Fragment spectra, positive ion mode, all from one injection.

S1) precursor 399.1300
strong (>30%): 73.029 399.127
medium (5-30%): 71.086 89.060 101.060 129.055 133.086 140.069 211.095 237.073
Fragments with one fitting formula: 89.060 C4H9O2+, 73.029 C3H5O2+, 71.086 C5H11+. Formula: undetermined. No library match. Eluted at 28 s.

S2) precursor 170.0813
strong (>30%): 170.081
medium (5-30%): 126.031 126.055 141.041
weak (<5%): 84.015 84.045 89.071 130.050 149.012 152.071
Best ion formula, uncertain: C8H12NO3+. Confidence 0.89. Eluted at 22 s.
Peaks: 170.081 C8H12NO3+ precursor | 152.071 C8H10NO2+ loss of H2O | 130.050 C5H8NO3+ loss of C3H4 | 126.055 C6H8NO2+ loss of C2H4O | 126.031 C6H6O3+• | 84.045 C4H6NO+ loss of C4H6O2
Possible structures for C8H12NO3 [M+H]+ (probability): 1-(2-hydroxyethyl)-2-methylpyridin-1-ium-3,4-diol, Cc1c(O)c(O)cc[n+]1CCO 0.20 | something else 0.80

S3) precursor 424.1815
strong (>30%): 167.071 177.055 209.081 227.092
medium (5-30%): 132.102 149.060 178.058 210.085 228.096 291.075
[M+NH4]+ of C17H26O11; a weak lead is COc1cc(C(O)C(CO)OC2OC(CO)C(O)C(O)C2O)cc(OC)c1O or something close to it. Confidence 0.51. Eluted at 24 s.
Peaks: 227.092 C11H15O5+ | 209.081 C11H13O4+ | 177.055 C10H9O3+ | 167.071 C9H11O3+ | 149.060 C9H9O2+
Possible structures for C17H26O11 [M+NH4]+ (probability): COc1cc(C(O)C(O)CO)cc(OC)c1OC1OC(CO)C(O)C(O)C1O 0.15 | COc1cc(C(O)C(CO)OC2OC(CO)C(O)C(O)C2O)cc(OC)c1O 0.13 | COc1cc(C(OC2OC(CO)C(O)C(O)C2O)C(O)CO)cc(OC)c1O 0.12 | COc1cc(C(O)C(O)COC2OC(CO)C(O)C(O)C2O)cc(OC)c1O 0.03 | something else 0.57

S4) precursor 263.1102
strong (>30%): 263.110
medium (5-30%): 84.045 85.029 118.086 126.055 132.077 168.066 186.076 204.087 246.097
Fragments with one fitting formula: 118.086 C5H12NO2+, 85.029 C4H5O2+, 84.045 C4H6NO+. Formula: undetermined. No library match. Eluted at 19 s.

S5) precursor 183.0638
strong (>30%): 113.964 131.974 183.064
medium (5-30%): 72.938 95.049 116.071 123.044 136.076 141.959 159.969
Best ion formula, uncertain: C7H12NaO4+. Another ion of the same compound would help confirm this. Much of the strong signal is not assigned to this ion. Eluted at 27 s.

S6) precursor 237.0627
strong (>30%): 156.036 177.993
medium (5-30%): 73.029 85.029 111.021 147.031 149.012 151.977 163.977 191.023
Fragments with one fitting formula: 85.029 C4H5O2+, 73.029 C3H5O2+. Formula: undetermined. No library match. Eluted at 20 s.

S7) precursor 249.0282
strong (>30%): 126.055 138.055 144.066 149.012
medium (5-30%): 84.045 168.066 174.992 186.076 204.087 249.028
Fragments with one fitting formula: 144.066 C6H10NO3+, 84.045 C4H6NO+. Formula candidates: C8H10ClN2O5+ 0.09. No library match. Eluted at 24 s.

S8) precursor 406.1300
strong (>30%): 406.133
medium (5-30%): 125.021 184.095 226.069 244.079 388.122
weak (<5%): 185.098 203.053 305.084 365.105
[M+Na]+ of C14H25NO11; a weak lead is Gal.beta.1-4GlcNAc, CC(=O)NC1C(O)OC(CO)C(OC2OC(CO)C(O)C(O)C2O)C1O or something close to it. Likely class: Organooxygen compounds. Confidence 0.57. Eluted at 17 s.
Peaks: 406.133 C14H25NNaO11+ precursor | 388.122 C14H23NNaO10+ loss of H2O | 365.105 C12H22NaO11+ loss of C2H3N | 305.084 C10H18NaO9+ | 244.079 C8H15NNaO6+ | 226.069 C8H13NNaO5+ | 203.053 C6H12NaO6+ | 184.095 C7H15NNaO3+ | 125.021 C4H6NaO3+
Possible structures for C14H25NO11 [M+Na]+ (probability): Gal.beta.1-4GlcNAc, CC(=O)NC1C(O)OC(CO)C(OC2OC(CO)C(O)C(O)C2O)C1O 0.17 | beta-Galp-(1->6)-GlcNAcp, CC(=O)NC1C(O)OC(COC2OC(CO)C(O)C(O)C2O)C(O)C1O 0.06 | CC(=O)NC1C(O)OC(COC2OC(C(O)CO)C(O)C2O)C(O)C1O 0.04 | Glycan Lacto-N-biose, CC(=O)NC1C(O)OC(CO)C(O)C1OC1OC(CO)C(O)C(O)C1O 0.04 | beta-Galf-(1->4)-GlcpNAc, CC(=O)NC1C(O)OC(CO)C(OC2OC(C(O)CO)C(O)C2O)C1O 0.03 | something else 0.66

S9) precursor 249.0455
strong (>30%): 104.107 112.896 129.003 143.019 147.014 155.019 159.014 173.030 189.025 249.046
Neutral losses: C2H4O2 to 189.025. Formula: undetermined. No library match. Eluted at 16 s.

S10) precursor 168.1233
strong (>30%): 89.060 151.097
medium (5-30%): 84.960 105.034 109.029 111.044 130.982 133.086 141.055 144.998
[M+NH4]+ of C6H14O4; best candidate, uncertain: Triethylene glycol, OCCOCCOCCO. Confidence 0.69. Eluted at 27 s.
Peaks: 151.097 C6H15O4+ loss of NH3 | 133.086 C6H13O3+ loss of H2O + NH3 | 89.060 C4H9O2+ loss of C2H9NO2
Possible structures for C6H14O4 [M+NH4]+ (probability): Triethylene glycol, OCCOCCOCCO 0.69 | something else 0.31

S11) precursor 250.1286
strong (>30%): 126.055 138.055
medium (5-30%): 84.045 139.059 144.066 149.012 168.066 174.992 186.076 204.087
[M+H]+ of C10H19NO6; best candidate, uncertain: CCOC1OC(CO)C(O)C(O)C1NC(C)=O. Likely class: Organooxygen compounds. Confidence 0.63. Eluted at 26 s.
Peaks: 204.087 C8H14NO5+ loss of C2H6O | 186.076 C8H12NO4+ loss of C2H8O2 | 168.066 C8H10NO3+ loss of C2H10O3 | 144.066 C6H10NO3+ | 138.055 C7H8NO2+ | 126.055 C6H8NO2+ | 84.045 C4H6NO+
Possible structures for C10H19NO6 [M+H]+ (probability): CCOC1OC(CO)C(O)C(O)C1NC(C)=O 0.63 | something else 0.37

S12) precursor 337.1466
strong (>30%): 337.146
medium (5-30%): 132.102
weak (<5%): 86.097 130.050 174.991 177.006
Fragments with one fitting formula: 130.050 C5H8NO3+, 86.097 C5H12N+. Formula: undetermined. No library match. Eluted at 25 s.

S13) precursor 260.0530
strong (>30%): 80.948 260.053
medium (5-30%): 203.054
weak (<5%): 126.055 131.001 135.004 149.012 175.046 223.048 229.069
Best ion formula, uncertain: C6H15NO8P+. This scan alone may not settle the call. Eluted at 17 s.

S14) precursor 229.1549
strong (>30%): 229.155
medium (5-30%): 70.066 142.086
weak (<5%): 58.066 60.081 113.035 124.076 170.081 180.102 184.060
[M]+ of C11H21N2O3; best candidate, uncertain: Tmap, CC(C(=O)N1CCCC1C(=O)[O-])[N+](C)(C)C. Likely class: Carboxylic acids and derivatives. Confidence 0.65. Eluted at 24 s.
Peaks: 229.155 C11H21N2O3+ precursor | 180.102 C10H14NO2+ loss of CH7NO | 170.081 C8H12NO3+ loss of C3H9N | 142.086 C7H12NO2+ loss of C4H9NO | 124.076 C7H10NO+ | 113.035 C4H5N2O2+ | 70.066 C4H8N+ | 60.081 C3H10N+ | 58.066 C3H8N+
Possible structures for C11H20N2O3 [M]+ (probability): Tmap, CC(C(=O)N1CCCC1C(=O)[O-])[N+](C)(C)C 0.65 | something else 0.35

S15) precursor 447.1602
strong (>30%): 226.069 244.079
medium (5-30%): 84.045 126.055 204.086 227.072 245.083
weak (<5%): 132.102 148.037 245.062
Fragments with one fitting formula: 84.045 C4H6NO+. Formula candidates: C18H27N2O11+ 0.25. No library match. Eluted at 22 s.

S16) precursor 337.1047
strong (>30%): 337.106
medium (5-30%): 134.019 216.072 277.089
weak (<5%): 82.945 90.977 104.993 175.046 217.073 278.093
The ion is C18H18NaO5+. Another ion of the same compound would help confirm this. Eluted at 15 s.

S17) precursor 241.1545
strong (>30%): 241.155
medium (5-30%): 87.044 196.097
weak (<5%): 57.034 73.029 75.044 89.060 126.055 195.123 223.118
Best ion formula, uncertain: C12H21N2O3+. Confidence 0.58. Eluted at 24 s.
Peaks: 241.155 C12H21N2O3+ precursor | 196.097 C10H14NO3+ loss of C2H7N | 126.055 C6H8NO2+ | 87.044 C4H7O2+ | 75.044 C3H7O2+ | 73.029 C3H5O2+ | 57.034 C3H5O+

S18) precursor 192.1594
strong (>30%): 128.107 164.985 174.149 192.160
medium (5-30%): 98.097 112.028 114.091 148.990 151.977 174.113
The ion is C9H22NO3+. Eluted at 22 s.

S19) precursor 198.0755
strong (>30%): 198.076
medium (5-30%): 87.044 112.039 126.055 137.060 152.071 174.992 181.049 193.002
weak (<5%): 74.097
Likely formula C9H11NO4 ([M+H]+, ion C9H12NO4+). Confidence 0.76. Eluted at 24 s.
Peaks: 198.076 C9H12NO4+ precursor | 181.049 C9H9O4+ loss of NH3 | 152.071 C8H10NO2+ loss of CH2O2 | 137.060 C8H9O2+ loss of CH3NO2 | 126.055 C6H8NO2+ loss of C3H4O2 | 112.039 C5H6NO2+ loss of C4H6O2 | 87.044 C4H7O2+

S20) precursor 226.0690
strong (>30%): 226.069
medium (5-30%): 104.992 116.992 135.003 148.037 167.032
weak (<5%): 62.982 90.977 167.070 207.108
Best ion formula, uncertain: C8H13NNaO5+. This scan alone may not settle the call. Eluted at 17 s.

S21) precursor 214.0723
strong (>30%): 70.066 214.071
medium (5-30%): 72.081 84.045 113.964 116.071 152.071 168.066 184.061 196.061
Likely formula C9H11NO5 ([M+H]+, ion C9H12NO5+). Confidence 0.73. Eluted at 22 s.
Peaks: 214.071 C9H12NO5+ precursor | 196.061 C9H10NO4+ loss of H2O | 184.061 C8H10NO4+ loss of CH2O | 168.066 C8H10NO3+ loss of CH2O2 | 152.071 C8H10NO2+ loss of CH2O3 | 116.071 C5H10NO2+ loss of C4H2O3 | 84.045 C4H6NO+ | 70.066 C4H8N+

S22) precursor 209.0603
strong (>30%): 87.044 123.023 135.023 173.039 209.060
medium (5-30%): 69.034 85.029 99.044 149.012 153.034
Reads as calcium adduct ion (CaC8H13N2O2+). Confidence 0.61. Eluted at 21 s.

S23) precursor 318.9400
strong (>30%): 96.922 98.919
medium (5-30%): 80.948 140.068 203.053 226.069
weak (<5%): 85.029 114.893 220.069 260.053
Reads as inorganic or metal-containing ion. This scan alone may not settle the call. Confidence 0.74. Eluted at 16 s.

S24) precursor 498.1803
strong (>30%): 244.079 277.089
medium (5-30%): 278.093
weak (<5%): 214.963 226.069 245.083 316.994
Best ion formula, uncertain: C19H32NO14+. This scan alone may not settle the call. Eluted at 19 s.

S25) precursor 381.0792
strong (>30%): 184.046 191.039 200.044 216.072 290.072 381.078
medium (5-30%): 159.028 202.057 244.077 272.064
Best ion formula, uncertain: C12H22KO11+. This scan alone may not settle the call. Eluted at 18 s.

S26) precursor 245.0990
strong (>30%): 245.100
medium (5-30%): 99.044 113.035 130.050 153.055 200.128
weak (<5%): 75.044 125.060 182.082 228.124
Fragments with one fitting formula: 113.035 C4H5N2O2+, 75.044 C3H7O2+. Formula: undetermined. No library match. Eluted at 25 s.

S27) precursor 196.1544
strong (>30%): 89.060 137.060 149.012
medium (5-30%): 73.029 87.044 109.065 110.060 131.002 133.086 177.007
[M+NH4]+ of C8H18O4; best candidate, uncertain: 2-[2-(2-Ethoxyethoxy)ethoxy]ethanol, CCOCCOCCOCCO. Confidence 0.52. Eluted at 26 s.
Peaks: 133.086 C6H13O3+ loss of C2H9NO | 89.060 C4H9O2+ | 87.044 C4H7O2+ | 73.029 C3H5O2+
Possible structures for C8H18O4 [M+NH4]+ (probability): 2-[2-(2-Ethoxyethoxy)ethoxy]ethanol, CCOCCOCCOCCO 0.52 | something else 0.48

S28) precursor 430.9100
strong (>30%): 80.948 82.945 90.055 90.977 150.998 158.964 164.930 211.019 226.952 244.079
Reads as inorganic or metal-containing ion. This scan alone may not settle the call. Confidence 0.72. Eluted at 16 s.

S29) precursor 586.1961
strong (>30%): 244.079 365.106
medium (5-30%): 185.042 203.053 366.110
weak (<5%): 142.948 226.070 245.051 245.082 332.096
Best ion formula, uncertain: C20H37NNaO17+. Confidence 0.66. Eluted at 19 s.
Peaks: 365.106 C12H22NaO11+ | 245.051 C6H13O10+ | 244.079 C8H15NNaO6+ | 203.053 C6H12NaO6+ | 185.042 C6H10NaO5+

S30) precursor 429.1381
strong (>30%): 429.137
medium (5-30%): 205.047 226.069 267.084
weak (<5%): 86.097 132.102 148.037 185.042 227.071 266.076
[M+Na]+ of C17H26O11; a weak lead is COc1cc(C(O)C(O)CO)cc(OC)c1OC1OC(CO)C(O)C(O)C1O or something close to it. This scan alone may not settle the call. Confidence 0.59. Eluted at 23 s.
Peaks: 429.137 C17H26NaO11+ precursor | 267.084 C11H16NaO6+ | 205.047 C9H10NaO4+ | 185.042 C6H10NaO5+
Possible structures for C17H26O11 [M+Na]+ (probability): COc1cc(C(O)C(O)CO)cc(OC)c1OC1OC(CO)C(O)C(O)C1O 0.59 | something else 0.41

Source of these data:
Organism: Homo sapiens
Mass spectrometer: Q Exactive
This injection: extract: ethanol-water (9:1); method: C18 reverse phase, positive ESI, Q Exactive; time: day 1; material: feces
